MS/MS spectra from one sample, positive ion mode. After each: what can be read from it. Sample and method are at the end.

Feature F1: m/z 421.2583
95.086   40 "C7H11+"
97.029   46 "C5H5O2+"
101.060   45 "C5H9O2+"
103.039   52 "C4H7O3+"
107.086   56 "C8H11+"
109.065   53 "C7H9O+"
111.081   56 "C7H11O+"
119.086   46 "C9H11+"
121.102   54 "C9H13+"
131.071   43 "C6H11O3+"
133.101   50 "C10H13+"
139.076   54 "C8H11O2+"
145.101   40 "C11H13+"
149.096   44 "C10H13O+"
157.101   49 "C12H13+"
159.080   43 "C11H11O+"
159.117   56 "C12H15+"
175.112   50 "C12H15O+"
367.226   41
385.240   68 "C24H33O4+ loss of 2 H2O"
389.166   67
403.171   100
-> Ion formula probably C24H37O6+. (p = 0.84). tR 6.6 min.

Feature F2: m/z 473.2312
86.097   9 "C5H12N+"
95.050   4 "C6H7O+"
101.006   14 "C4H5OS+"
113.006   6 "C5H5OS+"
123.026   10 "C7H7S+"
141.037   4 "C7H9OS+"
151.021   11 "C8H7OS+"
153.073   5 "C9H13S+"
169.032   100 "C8H9O2S+"
217.118   13 "C9H17N2O4+"
239.110   20 "C13H19O2S+"
257.120   7
380.189   5 "C20H30NO4S+ loss of C2H7NO3"
403.154   5 "C17H27N2O7S+ loss of C5H10"
455.221   12 "C22H35N2O6S+ loss of H2O"
-> Ion formula probably C22H37N2O7S+. (p = 0.65). tR 6.6 min.

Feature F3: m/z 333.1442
241.133   74 "C15H17N2O+ loss of C2H4O4"
287.139   100 "C16H19N2O3+ loss of CH2O2"
315.133   39
-> Ion formula probably C17H21N2O5+. (p = 0.84). tR 6.6 min.

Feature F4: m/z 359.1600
122.097   100 "C8H12N+"
150.091   7 "C9H12NO+"
178.050   4 "C9H8NO3+"
196.060   6 "C9H10NO4+"
210.076   7 "C10H12NO4+"
331.165   25 "C18H23N2O4+ loss of CO"
-> Ion formula probably C19H23N2O5+. (p = 0.65). tR 6.6 min.

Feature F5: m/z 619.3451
120.081   5 "C8H10N+"
275.139   60 "C15H19N2O3+"
332.197   9 "C18H26N3O3+"
360.192   100
445.244   62 "C23H33N4O5+"
-> Ion formula probably C30H47N6O8+. (p = 0.61). tR 6.8 min.

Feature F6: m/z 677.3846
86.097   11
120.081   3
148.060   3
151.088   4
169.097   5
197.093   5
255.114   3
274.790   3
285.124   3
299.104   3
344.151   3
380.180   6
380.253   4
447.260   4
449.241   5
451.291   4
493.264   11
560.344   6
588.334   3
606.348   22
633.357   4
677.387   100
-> Small ions: 169.097 C8H13N2O2+, 120.081 C8H10N+, 86.097 C5H12N+. Often a marker: 86.097 (leucine or isoleucine immonium); isomers are possible. No confident formula. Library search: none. tR 6.9 min.

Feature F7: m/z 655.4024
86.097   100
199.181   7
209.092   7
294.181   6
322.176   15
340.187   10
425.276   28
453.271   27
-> Small ions: 86.097 C5H12N+. Often a marker: 86.097 (leucine or isoleucine immonium); isomers are possible. No confident formula. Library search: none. tR 6.9 min.

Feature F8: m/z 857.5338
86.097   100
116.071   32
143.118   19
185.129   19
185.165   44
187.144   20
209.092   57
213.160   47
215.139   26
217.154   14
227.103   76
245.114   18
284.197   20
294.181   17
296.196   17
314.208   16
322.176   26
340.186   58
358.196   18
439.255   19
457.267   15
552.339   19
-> Small ions: 143.118 C7H15N2O+, 116.071 C5H10NO2+, 86.097 C5H12N+. Often a marker: 86.097 (leucine or isoleucine immonium); isomers are possible. No confident formula. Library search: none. tR 6.9 min.

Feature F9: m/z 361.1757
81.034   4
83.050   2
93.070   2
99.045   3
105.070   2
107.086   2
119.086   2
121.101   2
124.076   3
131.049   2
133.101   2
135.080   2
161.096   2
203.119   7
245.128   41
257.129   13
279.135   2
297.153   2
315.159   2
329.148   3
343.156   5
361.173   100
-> Tentative formulas, best first: C19H25N2O5+, score 0.64. Top candidate: [M+H]+ of C19H24N2O5. Under C19H25N2O5+: fragments: 279.135 C14H19N2O4+, 257.129 C15H17N2O2+, 245.128 C14H17N2O2+, 203.119 C12H15N2O+, 161.096 C11H13O+, 135.080 C9H11O+, 133.101 C10H13+, 131.049 C9H7O+, 124.076 C7H10NO+, 121.101 C9H13+, 119.086 C9H11+, 107.086 C8H11+, 105.070 C8H9+, 99.045 C5H7O2+, 93.070 C7H9+, 83.050 C5H7O+, 81.034 C5H5O+. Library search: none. tR 6.9 min.

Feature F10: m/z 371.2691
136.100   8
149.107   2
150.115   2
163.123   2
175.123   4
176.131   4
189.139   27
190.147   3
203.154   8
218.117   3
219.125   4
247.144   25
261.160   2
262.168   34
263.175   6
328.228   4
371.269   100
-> Tentative formulas, best first: C23H35N2O2+, score 0.77. Top candidate: [M+H]+ of C23H34N2O2. Under C23H35N2O2+: fragments: 328.228 C21H30NO2+, 263.175 C15H23N2O2+, 261.160 C15H21N2O2+, 247.144 C14H19N2O2+, 218.117 C13H16NO2+, 203.154 C13H19N2+, 189.139 C12H17N2+, 175.123 C11H15N2+, 163.123 C10H15N2+, 149.107 C9H13N2+. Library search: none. tR 6.9 min.

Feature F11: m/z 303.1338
107.086   6 "C8H11+"
119.086   4 "C9H11+"
133.101   4 "C10H13+"
145.101   4 "C11H13+"
159.117   4 "C12H15+"
172.112   6 "C12H14N+"
183.117   4 "C14H15+"
200.108   37 "C13H14NO+"
214.123   8 "C14H16NO+ loss of C2H3NO3"
215.118   63 "C13H15N2O+ loss of C3H4O3"
228.090   8
229.134   4 "C14H17N2O+ loss of C2H2O3"
242.118   45 "C15H16NO2+ loss of CH3NO2"
243.113   63 "C14H15N2O2+ loss of C2H4O2"
243.137   6
257.128   18 "C15H17N2O2+ loss of CH2O2"
257.154   7
285.123   100
285.149   8
285.187   4
303.130   30
-> Likely formula C16H18N2O4 ([M+H]+, ion C16H19N2O4+). (p = 0.91). tR 6.9 min.

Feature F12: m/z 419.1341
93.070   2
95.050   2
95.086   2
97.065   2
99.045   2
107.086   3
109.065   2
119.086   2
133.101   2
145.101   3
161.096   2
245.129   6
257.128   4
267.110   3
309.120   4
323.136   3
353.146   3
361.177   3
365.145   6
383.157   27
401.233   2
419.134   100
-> Small ions: 145.101 C11H13+, 133.101 C10H13+, 119.086 C9H11+, 109.065 C7H9O+, 107.086 C8H11+, 99.045 C5H7O2+, 97.065 C6H9O+, 95.086 C7H11+, 95.050 C6H7O+, 93.070 C7H9+. No confident formula. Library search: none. tR 7.0 min.

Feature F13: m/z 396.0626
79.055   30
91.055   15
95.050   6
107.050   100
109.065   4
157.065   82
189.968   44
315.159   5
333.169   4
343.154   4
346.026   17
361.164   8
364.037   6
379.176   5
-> Small ions: 107.050 C7H7O+, 95.050 C6H7O+, 91.055 C7H7+, 79.055 C6H7+. No confident formula. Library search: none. tR 7.0 min.

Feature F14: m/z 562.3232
120.081   6 "C8H10N+"
162.091   5 "C10H12NO+"
275.139   60 "C15H19N2O3+"
332.196   9
360.192   100 "C19H26N3O4+"
445.244   15 "C23H33N4O5+"
-> Likely formula C28H43N5O7 ([M+H]+, ion C28H44N5O7+). (p = 0.76). tR 7.0 min.

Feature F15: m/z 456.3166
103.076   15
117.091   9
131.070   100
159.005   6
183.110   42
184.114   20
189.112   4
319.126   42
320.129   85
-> Small ions: 131.070 C6H11O3+, 117.091 C6H13O2+, 103.076 C5H11O2+. No confident formula. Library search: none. tR 7.2 min.

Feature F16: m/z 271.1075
95.086   3 "C7H11+"
109.101   2
121.101   10
135.117   3
153.127   2
163.112   2
181.122   14
200.094   5
201.066   2 "C11H9N2O2+ loss of C4H6O"
215.119   5 "C13H15N2O+ loss of C2O2"
225.043   2
228.087   3
239.118   8
243.113   37 "C14H15N2O2+ loss of CO"
256.084   2
271.108   100 "precursor"
-> Ion formula probably C15H15N2O3+. (p = 0.60). tR 7.2 min.
Ranked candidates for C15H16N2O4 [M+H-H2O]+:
- C=C1C2=C(C(=O)C(C)=C(OC)C2=O)N2CC3C(N3C)C12O 0.14
- none of these 0.86

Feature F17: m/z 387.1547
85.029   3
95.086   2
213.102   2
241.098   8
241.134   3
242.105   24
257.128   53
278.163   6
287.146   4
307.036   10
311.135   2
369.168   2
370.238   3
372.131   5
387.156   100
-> Neutral losses: C6H10O4 to 241.098. Tentative formulas, best first: C20H23N2O6+, score 0.62. Top candidate: [M+H]+ of C20H22N2O6. Under C20H23N2O6+: main product ions: 257.128 C15H17N2O2+, 241.134 C15H17N2O+, 241.098 C14H13N2O2+, 213.102 C13H13N2O+, 95.086 C7H11+, 85.029 C4H5O2+. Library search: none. tR 7.2 min.

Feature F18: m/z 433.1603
84.081   100 "C5H10N+"
129.102   9 "C6H13N2O+"
137.023   48 "C7H5O3+ (*C(=O)c1cccc(O)c1O)"
144.102   21 "C7H14NO2+"
161.128   25 "C7H17N2O2+"
220.097   34 "C12H14NO3+"
297.144   75 "C14H21N2O5+"
-> Likely methyl (2S)-2,6-bis[(2,3-dihydroxybenzoyl)amino]hexanoate, COC(=O)C(CCCCNC(=O)c1cccc(O)c1O)NC(=O)c1cccc(O)c1O (C21H24N2O8, [M+H]+). (p = 0.74). tR 7.2 min.
Ranked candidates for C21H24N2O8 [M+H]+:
- methyl (2S)-2,6-bis[(2,3-dihydroxybenzoyl)amino]hexanoate, COC(=O)C(CCCCNC(=O)c1cccc(O)c1O)NC(=O)c1cccc(O)c1O 0.74
- methyl 2,6-bis[(3,4-dihydroxybenzoyl)amino]hexanoate, COC(=O)C(CCCCNC(=O)c1ccc(O)c(O)c1)NC(=O)c1ccc(O)c(O)c1 0.04
- none of these 0.22

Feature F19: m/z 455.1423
159.005   7 "C7H4NaO3+"
183.110   52 "C7H16N2NaO2+"
319.126   100 "C14H20N2NaO5+"
455.141   35 "precursor"
-> Likely formula C21H24N2O8 ([M+Na]+, ion C21H24N2NaO8+). (p = 0.72). tR 7.2 min.
Ranked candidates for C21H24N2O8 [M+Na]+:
- methyl (2S)-2,6-bis[(2,3-dihydroxybenzoyl)amino]hexanoate, COC(=O)C(CCCCNC(=O)c1cccc(O)c1O)NC(=O)c1cccc(O)c1O 0.15
- none of these 0.85

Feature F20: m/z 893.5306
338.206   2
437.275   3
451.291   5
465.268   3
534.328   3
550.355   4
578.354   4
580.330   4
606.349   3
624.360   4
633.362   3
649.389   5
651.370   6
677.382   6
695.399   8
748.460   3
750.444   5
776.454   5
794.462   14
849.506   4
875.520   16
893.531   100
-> No confident formula. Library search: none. tR 7.3 min.

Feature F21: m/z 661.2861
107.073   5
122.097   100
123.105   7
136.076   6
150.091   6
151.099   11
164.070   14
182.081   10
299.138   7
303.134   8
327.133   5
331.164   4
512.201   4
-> Small ions: 136.076 C8H10NO+, 122.097 C8H12N+. No confident formula. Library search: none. tR 7.3 min.

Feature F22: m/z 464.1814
162.055   100 "C9H8NO2+"
267.112   9
285.123   47 "C16H17N2O3+"
303.134   67 "C16H19N2O4+"
464.177   15 "precursor"
-> Likely formula C25H25N3O6 ([M+H]+, ion C25H26N3O6+). (p = 0.72). tR 7.4 min.

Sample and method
Source given for the study: environmental samples
Mass spectrometer: Q Exactive
Preparation in this study: Seawater solid-phase extraction on PPL cartridges, analysed by untargeted LC-MS/MS on a Q Exactive.
This injection: extract: PPL solid-phase extraction; material: coastal sea water DOM
Dataset: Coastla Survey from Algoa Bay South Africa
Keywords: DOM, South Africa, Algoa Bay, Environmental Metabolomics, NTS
